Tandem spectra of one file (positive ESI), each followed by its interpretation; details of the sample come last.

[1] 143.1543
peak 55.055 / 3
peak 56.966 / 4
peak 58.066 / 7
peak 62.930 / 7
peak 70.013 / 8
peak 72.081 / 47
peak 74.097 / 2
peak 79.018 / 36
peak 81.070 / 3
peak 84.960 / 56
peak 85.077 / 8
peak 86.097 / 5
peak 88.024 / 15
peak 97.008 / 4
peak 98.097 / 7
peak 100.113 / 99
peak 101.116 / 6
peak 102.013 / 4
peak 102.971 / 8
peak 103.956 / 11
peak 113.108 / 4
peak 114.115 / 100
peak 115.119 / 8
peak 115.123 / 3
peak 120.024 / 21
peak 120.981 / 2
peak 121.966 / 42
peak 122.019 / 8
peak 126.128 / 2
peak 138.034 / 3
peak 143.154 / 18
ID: C8H19N2+; most likely C8H18N2 as [M+H]+. No structure assigned. (p = 0.73). Retention 4.0 min.
Assigned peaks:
58.066 C3H8N+
72.081 C4H10N+
85.077 C4H9N2+
86.097 C5H12N+
98.097 C6H12N+
100.113 C6H14N+
143.154 C8H19N2+ (precursor)

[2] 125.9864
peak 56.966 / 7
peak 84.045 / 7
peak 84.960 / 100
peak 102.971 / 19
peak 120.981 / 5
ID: Probably not a sample metabolite as such: calcium adduct ion, CaC3H4NO2+. (p = 0.65). Retention 4.0 min.

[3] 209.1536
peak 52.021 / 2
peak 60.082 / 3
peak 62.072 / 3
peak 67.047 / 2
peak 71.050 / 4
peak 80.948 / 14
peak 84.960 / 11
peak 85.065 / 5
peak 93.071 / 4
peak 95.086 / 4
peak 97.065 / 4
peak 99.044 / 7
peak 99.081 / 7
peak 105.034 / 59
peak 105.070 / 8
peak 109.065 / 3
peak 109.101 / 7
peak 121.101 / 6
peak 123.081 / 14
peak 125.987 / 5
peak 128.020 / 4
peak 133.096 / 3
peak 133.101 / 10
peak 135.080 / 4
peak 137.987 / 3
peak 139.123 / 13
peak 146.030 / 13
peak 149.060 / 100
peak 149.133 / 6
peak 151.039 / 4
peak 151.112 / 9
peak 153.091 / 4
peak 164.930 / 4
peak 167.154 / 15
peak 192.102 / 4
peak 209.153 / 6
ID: Best ion formula, uncertain: C13H21O2+. Much of the strong signal is not assigned to this ion. Retention 4.0 min.

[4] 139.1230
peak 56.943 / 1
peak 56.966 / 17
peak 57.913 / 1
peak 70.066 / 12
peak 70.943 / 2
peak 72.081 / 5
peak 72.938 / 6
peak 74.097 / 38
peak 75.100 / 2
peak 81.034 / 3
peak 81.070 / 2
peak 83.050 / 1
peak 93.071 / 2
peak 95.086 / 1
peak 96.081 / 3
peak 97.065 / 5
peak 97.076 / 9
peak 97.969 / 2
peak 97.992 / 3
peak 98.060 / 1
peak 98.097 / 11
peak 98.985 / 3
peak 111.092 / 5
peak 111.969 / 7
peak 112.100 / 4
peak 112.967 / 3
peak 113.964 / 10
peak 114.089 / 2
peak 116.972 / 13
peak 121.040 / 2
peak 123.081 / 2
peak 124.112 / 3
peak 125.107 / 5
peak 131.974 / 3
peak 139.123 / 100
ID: Best ion formula, uncertain: C8H15N2+. This spectrum alone may not be enough to confirm it. (p = 0.73). Retention 4.0 min.
Assigned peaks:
70.066 C4H8N+
72.081 C4H10N+
74.097 C4H12N+
81.070 C6H9+
93.071 C7H9+
96.081 C6H10N+
97.076 C5H9N2+
98.097 C6H12N+
111.092 C6H11N2+
125.107 C7H13N2+
139.123 C8H15N2+ (precursor)

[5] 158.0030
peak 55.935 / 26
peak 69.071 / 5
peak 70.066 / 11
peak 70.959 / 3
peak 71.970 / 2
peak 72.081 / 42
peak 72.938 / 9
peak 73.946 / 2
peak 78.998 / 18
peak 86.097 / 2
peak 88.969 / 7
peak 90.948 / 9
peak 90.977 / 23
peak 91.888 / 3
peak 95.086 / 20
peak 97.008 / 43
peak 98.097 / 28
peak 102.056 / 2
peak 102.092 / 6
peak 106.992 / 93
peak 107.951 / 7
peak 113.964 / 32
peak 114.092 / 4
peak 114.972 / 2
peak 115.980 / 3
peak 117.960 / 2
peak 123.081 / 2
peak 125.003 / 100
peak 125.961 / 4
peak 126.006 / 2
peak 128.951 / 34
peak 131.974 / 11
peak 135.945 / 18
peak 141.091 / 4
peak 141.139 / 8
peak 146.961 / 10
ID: No confident formula. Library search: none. Retention 4.0 min.

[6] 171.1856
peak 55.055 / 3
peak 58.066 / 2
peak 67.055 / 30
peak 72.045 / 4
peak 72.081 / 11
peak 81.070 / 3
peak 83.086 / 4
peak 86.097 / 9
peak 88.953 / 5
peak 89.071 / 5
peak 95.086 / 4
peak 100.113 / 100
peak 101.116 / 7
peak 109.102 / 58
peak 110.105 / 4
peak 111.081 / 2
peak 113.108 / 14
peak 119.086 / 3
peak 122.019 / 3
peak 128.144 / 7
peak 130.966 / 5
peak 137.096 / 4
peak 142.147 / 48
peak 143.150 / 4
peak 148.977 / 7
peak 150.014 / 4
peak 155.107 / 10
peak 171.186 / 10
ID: C10H23N2+; most likely C10H22N2 as [M+H]+. No structure assigned. (p = 0.84). Retention 4.1 min.
Assigned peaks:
67.055 C5H7+
72.081 C4H10N+
83.086 C6H11+
86.097 C5H12N+
100.113 C6H14N+
113.108 C6H13N2+
128.144 C8H18N+
171.186 C10H23N2+ (precursor)

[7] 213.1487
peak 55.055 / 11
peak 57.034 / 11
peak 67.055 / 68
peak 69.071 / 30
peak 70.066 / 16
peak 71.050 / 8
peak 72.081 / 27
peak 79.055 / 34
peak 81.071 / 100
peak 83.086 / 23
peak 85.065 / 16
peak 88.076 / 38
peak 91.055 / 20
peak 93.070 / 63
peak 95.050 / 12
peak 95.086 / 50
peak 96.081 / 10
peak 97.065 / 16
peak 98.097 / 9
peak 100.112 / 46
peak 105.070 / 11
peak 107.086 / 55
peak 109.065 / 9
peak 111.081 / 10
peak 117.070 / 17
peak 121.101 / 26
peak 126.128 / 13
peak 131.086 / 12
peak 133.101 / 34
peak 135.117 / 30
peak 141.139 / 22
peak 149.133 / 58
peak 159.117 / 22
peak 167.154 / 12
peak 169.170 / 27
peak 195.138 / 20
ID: Neutral losses: H2O to 195.138, 3 H2O to 159.117, CH2O2 + H2O to 149.133. Fragments with one fitting formula: 167.154 C10H19N2+, 149.133 C11H17+, 141.139 C8H17N2+, 135.117 C10H15+, 121.101 C9H13+, 111.081 C7H11O+, 109.065 C7H9O+, 107.086 C8H11+, 97.065 C6H9O+, 95.086 C7H11+, 95.050 C6H7O+, 93.070 C7H9+, 85.065 C5H9O+, 83.086 C6H11+. No confident formula. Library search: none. Retention 4.1 min.

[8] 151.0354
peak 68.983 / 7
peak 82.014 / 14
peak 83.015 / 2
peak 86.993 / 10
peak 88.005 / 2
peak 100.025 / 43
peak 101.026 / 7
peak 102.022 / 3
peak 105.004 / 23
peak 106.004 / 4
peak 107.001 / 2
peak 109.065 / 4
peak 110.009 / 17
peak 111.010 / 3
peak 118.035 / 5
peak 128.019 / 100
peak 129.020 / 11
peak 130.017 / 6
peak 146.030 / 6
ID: Probably not a sample metabolite as such: magnesium adduct ion, MgC5H7N2O2+. (p = 0.79). Retention 4.1 min.

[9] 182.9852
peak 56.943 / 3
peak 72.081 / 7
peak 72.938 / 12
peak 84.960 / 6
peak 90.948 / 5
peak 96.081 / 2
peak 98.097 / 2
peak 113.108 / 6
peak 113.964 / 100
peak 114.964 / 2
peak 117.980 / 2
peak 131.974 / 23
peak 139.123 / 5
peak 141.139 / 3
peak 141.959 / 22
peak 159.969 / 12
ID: Reads as inorganic or metal-containing ion. (p = 0.80). Retention 4.1 min.

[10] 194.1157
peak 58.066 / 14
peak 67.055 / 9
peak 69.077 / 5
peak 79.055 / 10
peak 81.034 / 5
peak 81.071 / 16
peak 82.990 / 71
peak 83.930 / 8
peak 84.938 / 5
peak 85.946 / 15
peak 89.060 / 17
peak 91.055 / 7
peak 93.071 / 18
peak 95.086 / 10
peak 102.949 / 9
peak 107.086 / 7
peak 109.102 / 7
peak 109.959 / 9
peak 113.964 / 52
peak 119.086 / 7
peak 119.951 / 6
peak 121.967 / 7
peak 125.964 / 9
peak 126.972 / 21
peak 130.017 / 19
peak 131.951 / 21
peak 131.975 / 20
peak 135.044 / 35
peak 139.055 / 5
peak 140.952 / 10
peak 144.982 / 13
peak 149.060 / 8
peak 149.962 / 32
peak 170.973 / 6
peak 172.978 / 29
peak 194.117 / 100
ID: Reads as inorganic or metal-containing ion. This scan alone may not settle the call. (p = 0.78). Retention 4.2 min.

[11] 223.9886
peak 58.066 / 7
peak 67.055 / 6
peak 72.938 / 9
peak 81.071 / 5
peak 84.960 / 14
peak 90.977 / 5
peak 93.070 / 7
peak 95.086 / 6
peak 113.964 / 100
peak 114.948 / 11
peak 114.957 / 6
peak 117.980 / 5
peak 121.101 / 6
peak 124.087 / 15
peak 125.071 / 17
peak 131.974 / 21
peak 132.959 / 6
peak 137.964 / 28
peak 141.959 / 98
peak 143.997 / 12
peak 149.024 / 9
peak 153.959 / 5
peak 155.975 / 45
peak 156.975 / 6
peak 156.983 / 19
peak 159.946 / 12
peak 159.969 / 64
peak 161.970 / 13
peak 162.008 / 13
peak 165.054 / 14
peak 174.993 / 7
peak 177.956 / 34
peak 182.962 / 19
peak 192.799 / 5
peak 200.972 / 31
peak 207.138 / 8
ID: Reads as inorganic or metal-containing ion. (p = 0.80). Retention 4.3 min.

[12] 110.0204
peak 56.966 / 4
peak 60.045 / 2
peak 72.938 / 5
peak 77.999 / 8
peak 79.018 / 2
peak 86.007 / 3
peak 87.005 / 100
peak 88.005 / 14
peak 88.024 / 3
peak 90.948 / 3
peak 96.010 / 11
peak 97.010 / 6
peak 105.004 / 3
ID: Probably not a sample metabolite as such: magnesium adduct ion, MgC2H4N3O+. This scan alone may not settle the call. (p = 0.89). Retention 4.3 min.

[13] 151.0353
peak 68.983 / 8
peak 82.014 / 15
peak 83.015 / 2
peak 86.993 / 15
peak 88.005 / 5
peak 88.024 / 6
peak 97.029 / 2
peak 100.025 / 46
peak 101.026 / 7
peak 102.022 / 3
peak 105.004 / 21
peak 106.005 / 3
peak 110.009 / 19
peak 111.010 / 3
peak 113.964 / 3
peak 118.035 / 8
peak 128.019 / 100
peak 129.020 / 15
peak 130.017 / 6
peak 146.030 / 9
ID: Probably not a sample metabolite as such: magnesium adduct ion, MgC5H7N2O2+. (p = 0.79). Retention 4.3 min.

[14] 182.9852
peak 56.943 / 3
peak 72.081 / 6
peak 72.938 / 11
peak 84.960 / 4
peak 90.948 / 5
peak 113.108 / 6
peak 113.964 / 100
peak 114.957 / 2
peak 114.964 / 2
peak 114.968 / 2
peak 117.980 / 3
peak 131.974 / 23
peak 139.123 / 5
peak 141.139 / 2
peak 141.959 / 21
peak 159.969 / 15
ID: Reads as inorganic or metal-containing ion. (p = 0.80). Retention 4.3 min.

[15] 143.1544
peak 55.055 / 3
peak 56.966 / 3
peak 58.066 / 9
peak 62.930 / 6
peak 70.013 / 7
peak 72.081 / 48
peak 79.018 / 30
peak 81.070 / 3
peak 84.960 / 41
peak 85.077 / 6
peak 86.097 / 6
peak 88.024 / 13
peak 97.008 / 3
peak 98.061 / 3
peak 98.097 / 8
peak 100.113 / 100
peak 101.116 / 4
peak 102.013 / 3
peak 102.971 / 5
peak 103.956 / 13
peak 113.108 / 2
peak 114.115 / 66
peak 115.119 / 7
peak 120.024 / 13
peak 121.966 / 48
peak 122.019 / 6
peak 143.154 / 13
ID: C8H19N2+; most likely C8H18N2 as [M+H]+. No structure assigned. (p = 0.81). Retention 4.3 min.
Assigned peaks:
58.066 C3H8N+
72.081 C4H10N+
85.077 C4H9N2+
86.097 C5H12N+
98.097 C6H12N+
100.113 C6H14N+
143.154 C8H19N2+ (precursor)

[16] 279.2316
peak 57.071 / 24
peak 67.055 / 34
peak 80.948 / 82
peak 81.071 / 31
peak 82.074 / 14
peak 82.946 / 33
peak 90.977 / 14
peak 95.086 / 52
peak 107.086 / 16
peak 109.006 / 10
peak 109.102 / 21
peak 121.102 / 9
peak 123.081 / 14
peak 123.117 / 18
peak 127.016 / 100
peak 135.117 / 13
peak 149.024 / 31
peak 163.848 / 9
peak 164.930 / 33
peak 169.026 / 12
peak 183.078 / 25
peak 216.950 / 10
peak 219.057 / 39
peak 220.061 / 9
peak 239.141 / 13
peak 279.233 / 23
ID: Ion formula C18H31O2+; adduct and structure open. Retention 4.3 min.

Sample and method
Source: Homo sapiens
Mass spectrometer: Q Exactive
Study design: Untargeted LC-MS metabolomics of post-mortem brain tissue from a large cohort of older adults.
Material: brain tissue
Data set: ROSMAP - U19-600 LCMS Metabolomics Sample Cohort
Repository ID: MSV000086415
